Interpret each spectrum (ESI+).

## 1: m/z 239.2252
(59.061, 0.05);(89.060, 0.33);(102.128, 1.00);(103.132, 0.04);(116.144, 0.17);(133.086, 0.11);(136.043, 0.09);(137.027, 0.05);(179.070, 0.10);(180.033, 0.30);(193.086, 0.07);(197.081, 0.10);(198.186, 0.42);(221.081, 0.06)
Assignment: Low-mass fragments fit 116.144 C7H18N+, 102.128 C6H16N+, 59.061 C2H7N2+. No confident formula. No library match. It comes off at 101 s.

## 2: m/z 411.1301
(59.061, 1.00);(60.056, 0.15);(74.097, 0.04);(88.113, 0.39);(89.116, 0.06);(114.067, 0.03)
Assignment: Low-mass fragments fit 88.113 C5H14N+, 59.061 C2H7N2+. Candidate ion formulas, none certain: C20H19N4O6+, score 0.30. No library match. It comes off at 99 s.

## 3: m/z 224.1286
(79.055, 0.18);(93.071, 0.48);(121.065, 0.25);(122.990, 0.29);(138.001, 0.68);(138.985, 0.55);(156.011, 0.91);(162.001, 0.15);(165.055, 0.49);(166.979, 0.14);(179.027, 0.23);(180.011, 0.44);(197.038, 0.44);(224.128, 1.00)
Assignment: Tentative composition C12H18NO3+. Some main peaks are unassigned, so the spectrum may be mixed. It comes off at 68 s.

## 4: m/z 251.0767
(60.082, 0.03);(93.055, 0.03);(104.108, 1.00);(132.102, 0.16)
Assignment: Tentative composition C9H15O8+. A better scan would help confirm this. Some main peaks are unassigned, so the spectrum may be mixed. It comes off at 93 s.

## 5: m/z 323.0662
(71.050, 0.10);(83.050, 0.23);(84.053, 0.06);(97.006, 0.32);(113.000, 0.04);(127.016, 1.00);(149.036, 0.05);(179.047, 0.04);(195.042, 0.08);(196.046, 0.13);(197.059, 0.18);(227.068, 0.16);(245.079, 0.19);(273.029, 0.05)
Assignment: Tentative composition C8H21O9P2+. It comes off at 101 s.
Peaks: 71.050: C4H7O+ | 83.050: C5H7O+ | 97.006: CH6O3P+ | 113.000: CH6O4P+ | 127.016: C2H8O4P+ | 149.036: C5H10O3P+ | 195.042: C6H12O5P+ | 197.059: C6H14O5P+ | 227.068: C7H16O6P+ loss of CH5O3P | 273.029: C7H15O7P2+ loss of CH6O2

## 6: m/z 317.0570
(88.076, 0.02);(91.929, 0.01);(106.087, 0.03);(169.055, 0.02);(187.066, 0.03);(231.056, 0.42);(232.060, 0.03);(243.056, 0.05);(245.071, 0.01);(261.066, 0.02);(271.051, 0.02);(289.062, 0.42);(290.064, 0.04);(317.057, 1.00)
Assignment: Losses from the precursor: C2H2O3 to 243.056. Low-mass fragments fit 106.087 C4H12NO2+. No confident formula. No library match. It comes off at 90 s.

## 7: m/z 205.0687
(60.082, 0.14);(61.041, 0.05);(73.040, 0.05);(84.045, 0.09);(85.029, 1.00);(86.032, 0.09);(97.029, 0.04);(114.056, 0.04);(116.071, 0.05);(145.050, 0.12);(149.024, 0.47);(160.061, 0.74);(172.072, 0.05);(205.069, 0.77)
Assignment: The ion is C6H14NaO6+. A better scan would help confirm this. It comes off at 97 s.

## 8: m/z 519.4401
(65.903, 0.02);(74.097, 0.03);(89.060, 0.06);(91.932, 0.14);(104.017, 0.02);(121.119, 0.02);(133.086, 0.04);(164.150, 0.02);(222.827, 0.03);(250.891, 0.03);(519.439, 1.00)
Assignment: The ion is C31H60NaO4+. This ion alone may not settle the call. It comes off at 72 s.

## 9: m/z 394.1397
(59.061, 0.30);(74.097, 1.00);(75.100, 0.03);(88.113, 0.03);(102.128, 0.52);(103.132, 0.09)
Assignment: Low-mass fragments fit 102.128 C6H16N+, 74.097 C4H12N+, 59.061 C2H7N2+. Candidate ion formulas, none certain: C21H20N3O5+, score 0.57. The first would be C21H19N3O5 as [M+H]+. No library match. It comes off at 102 s.

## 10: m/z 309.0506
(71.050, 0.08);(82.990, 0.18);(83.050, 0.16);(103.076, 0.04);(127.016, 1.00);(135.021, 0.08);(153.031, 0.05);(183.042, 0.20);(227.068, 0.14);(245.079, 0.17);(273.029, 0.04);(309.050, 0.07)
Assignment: Tentative composition C7H19O9P2+. It comes off at 93 s.
Possible structures for C7H18O9P2 [M+H]+ (probability): COP(=O)(OC)OCC(CO)(CO)COP(O)O (in silico) (14%) | other (86%)
Peaks: 71.050: C4H7O+ | 82.990: H4O3P+ | 83.050: C5H7O+ | 103.076: C5H11O2+ | 127.016: C2H8O4P+ | 135.021: C4H8O3P+ | 153.031: C4H10O4P+ | 183.042: C5H12O5P+ | 227.068: C7H16O6P+ loss of H3O3P | 309.050: precursor

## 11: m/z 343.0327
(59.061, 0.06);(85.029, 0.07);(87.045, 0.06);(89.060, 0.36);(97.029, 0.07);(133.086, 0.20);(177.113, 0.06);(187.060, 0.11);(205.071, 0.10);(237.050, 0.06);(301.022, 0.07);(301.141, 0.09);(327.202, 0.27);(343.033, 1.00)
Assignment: Low-mass fragments fit 89.060 C4H9O2+, 87.045 C4H7O2+, 85.029 C4H5O2+, 59.061 C2H7N2+. Possible markers: 89.060 (polyethylene glycol unit). No confident formula. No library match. It comes off at 100 s.

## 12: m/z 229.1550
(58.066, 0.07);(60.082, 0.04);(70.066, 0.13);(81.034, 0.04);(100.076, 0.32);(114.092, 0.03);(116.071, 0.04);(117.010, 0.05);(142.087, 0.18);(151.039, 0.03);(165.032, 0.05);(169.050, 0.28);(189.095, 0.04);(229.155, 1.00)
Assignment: Tentative composition C11H21N2O3+. It comes off at 101 s.
Peaks: 58.066: C3H8N+ | 60.082: C3H10N+ | 70.066: C4H8N+ | 81.034: C5H5O+ | 100.076: C5H10NO+ | 114.092: C6H12NO+ | 116.071: C5H10NO2+ | 142.087: C7H12NO2+ loss of C4H9NO | 229.155: precursor

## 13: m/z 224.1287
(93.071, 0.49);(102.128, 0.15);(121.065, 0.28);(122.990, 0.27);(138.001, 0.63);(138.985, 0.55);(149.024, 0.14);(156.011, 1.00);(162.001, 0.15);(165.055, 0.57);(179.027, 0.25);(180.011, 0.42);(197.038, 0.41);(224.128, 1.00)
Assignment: Tentative composition C12H18NO3+. Some main peaks are unassigned, so the spectrum may be mixed. It comes off at 89 s.

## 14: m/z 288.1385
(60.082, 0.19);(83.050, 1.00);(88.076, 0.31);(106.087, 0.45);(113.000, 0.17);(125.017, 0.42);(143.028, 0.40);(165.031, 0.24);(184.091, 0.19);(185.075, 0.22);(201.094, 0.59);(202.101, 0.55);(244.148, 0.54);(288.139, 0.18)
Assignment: Low-mass fragments fit 106.087 C4H12NO2+, 88.076 C4H10NO+, 60.082 C3H10N+. No confident formula. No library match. It comes off at 96 s.

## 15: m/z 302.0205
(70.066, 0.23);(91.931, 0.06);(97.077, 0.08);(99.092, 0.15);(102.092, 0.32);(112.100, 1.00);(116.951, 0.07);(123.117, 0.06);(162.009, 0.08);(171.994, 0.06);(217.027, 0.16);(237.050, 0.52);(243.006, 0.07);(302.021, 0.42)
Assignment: Low-mass fragments fit 99.092 C5H11N2+, 97.077 C5H9N2+, 70.066 C4H8N+. Possible markers: 70.066 (proline immonium). No confident formula. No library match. It comes off at 91 s.

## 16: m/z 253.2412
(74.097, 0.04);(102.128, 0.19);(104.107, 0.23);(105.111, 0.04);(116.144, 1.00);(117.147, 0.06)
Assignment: Low-mass fragments fit 102.128 C6H16N+. No confident formula. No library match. It comes off at 92 s.

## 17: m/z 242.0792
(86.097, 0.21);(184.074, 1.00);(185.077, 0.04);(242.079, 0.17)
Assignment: Tentative composition C7H17NO6P+. It comes off at 95 s.
Possible structures for C7H17NO6P [M+H]+ (probability): C[N+](C)(C)CCOP(=O)(O)OCC(=O)O (38%) | other (62%)
Peaks: 86.097: C5H12N+ | 242.079: precursor

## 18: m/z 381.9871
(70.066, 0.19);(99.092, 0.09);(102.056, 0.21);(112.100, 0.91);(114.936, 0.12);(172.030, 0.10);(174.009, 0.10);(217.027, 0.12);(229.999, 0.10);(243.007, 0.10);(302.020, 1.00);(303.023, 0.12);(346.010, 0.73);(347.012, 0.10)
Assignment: Likely iron adduct ion: FeC13H12NO9+. It comes off at 93 s.

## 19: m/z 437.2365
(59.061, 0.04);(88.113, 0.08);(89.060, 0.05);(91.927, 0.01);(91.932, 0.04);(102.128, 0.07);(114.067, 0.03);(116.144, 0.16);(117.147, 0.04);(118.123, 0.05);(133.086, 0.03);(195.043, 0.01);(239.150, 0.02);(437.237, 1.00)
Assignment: Low-mass fragments fit 118.123 C6H16NO+, 116.144 C7H18N+, 102.128 C6H16N+, 89.060 C4H9O2+, 88.113 C5H14N+, 59.061 C2H7N2+. Possible markers: 89.060 (polyethylene glycol unit). No confident formula. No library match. It comes off at 102 s.

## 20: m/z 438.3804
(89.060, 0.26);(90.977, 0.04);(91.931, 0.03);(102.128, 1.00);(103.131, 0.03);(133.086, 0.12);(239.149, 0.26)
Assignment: Tentative composition C23H52NO6+. Likely class: Organooxygen compounds. It comes off at 88 s.
Peaks: 239.149: C10H23O6+

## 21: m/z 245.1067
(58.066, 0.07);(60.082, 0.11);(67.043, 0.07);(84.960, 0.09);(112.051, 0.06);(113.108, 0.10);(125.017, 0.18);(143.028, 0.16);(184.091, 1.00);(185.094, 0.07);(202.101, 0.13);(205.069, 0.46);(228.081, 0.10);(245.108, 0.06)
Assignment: Tentative composition C9H17N4O2S+. It comes off at 96 s.
Peaks: 58.066: C3H8N+ | 60.082: C3H10N+ | 112.051: C4H6N3O+ | 113.108: C6H13N2+ | 125.017: C5H5N2S+ | 143.028: C5H7N2OS+ | 184.091: C8H14N3S+ loss of CH3NO2 | 202.101: C8H16N3OS+ loss of HNCO | 228.081: C9H14N3O2S+ loss of NH3 | 245.108: precursor

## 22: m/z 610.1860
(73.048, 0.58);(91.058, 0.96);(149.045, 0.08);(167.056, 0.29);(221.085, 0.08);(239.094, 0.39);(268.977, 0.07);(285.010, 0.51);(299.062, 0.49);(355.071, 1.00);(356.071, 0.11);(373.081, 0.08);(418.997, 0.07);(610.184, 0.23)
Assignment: Likely siloxane background ion. It comes off at 74 s.

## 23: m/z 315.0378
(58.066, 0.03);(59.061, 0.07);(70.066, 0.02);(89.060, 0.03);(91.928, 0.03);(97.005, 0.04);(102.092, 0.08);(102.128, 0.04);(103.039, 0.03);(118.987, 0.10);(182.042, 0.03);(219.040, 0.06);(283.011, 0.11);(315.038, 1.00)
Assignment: Low-mass fragments fit 103.039 C4H7O3+, 102.128 C6H16N+, 89.060 C4H9O2+, 70.066 C4H8N+, 59.061 C2H7N2+, 58.066 C3H8N+. Possible markers: 89.060 (polyethylene glycol unit). No confident formula. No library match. It comes off at 100 s.

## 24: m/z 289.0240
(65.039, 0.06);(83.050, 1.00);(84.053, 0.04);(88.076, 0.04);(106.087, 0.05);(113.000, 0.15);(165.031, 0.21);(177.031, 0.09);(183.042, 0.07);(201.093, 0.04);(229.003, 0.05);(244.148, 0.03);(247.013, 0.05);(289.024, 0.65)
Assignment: [M+H]+ of C7H14O8P2; a weak lead is COP1(=O)OCC2(CO1)COP(=O)(OC)OC2 or something close to it. It comes off at 98 s.
Possible structures for C7H14O8P2 [M+H]+ (probability): COP1(=O)OCC2(CO1)COP(=O)(OC)OC2 (40%) | other (60%)
Peaks: 65.039: C5H5+ | 83.050: C5H7O+ | 113.000: CH6O4P+ | 165.031: C5H10O4P+ | 177.031: C6H10O4P+ | 183.042: C5H12O5P+ | 229.003: C5H11O6P2+ loss of C2H4O2 | 247.013: C5H13O7P2+ loss of C2H2O | 289.024: precursor

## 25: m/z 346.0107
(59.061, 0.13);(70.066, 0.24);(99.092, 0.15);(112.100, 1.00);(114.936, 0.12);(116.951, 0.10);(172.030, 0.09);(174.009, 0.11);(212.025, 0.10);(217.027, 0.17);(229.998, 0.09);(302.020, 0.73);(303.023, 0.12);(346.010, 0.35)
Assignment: Low-mass fragments fit 99.092 C5H11N2+, 70.066 C4H8N+, 59.061 C2H7N2+. Possible markers: 70.066 (proline immonium). No confident formula. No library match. It comes off at 90 s.

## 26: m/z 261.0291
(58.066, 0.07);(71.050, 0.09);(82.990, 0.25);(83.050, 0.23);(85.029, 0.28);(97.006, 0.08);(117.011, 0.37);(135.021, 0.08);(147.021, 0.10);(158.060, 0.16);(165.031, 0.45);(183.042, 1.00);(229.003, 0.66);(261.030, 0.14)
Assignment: Likely calcium adduct ion: CaC8H13O7+. It comes off at 100 s.

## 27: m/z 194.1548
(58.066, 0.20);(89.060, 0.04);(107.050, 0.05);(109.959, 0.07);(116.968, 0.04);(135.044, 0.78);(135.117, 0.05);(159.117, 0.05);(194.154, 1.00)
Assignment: Tentative composition C12H20NO+. A better scan would help confirm this. It comes off at 90 s.

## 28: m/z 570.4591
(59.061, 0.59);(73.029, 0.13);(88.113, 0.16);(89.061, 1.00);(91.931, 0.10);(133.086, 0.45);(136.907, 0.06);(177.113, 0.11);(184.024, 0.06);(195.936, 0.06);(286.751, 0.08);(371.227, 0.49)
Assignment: Tentative composition C29H64NO9+. It comes off at 76 s.
Possible structures for C29H60O9 [M+NH4]+ (probability): CCCCCCCCCCCC(C)OCCOCCOCCOCCOCCOCCOCCOCCO (17%) | CCCCCCCCCCCCCOCCOCCOCCOCCOCCOCCOCCOCCO (15%) | other (68%)
Peaks: 73.029: C3H5O2+ | 89.061: C4H9O2+ | 133.086: C6H13O3+ | 177.113: C8H17O4+

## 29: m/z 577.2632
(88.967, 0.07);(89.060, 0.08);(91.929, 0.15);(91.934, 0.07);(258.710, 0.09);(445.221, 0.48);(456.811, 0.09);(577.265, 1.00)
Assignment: Losses from the precursor: C5H8O4 to 445.221. Low-mass fragments fit 89.060 C4H9O2+. Possible markers: 89.060 (polyethylene glycol unit). No confident formula. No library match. It comes off at 95 s.

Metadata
Species: Homo sapiens
Instrument: Q-Exactive
Preparation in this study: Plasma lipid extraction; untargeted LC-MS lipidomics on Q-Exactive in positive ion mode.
Clinical group: normal control
Method: positive mode LC-MS, Q-Exactive
Material: plasma
Title: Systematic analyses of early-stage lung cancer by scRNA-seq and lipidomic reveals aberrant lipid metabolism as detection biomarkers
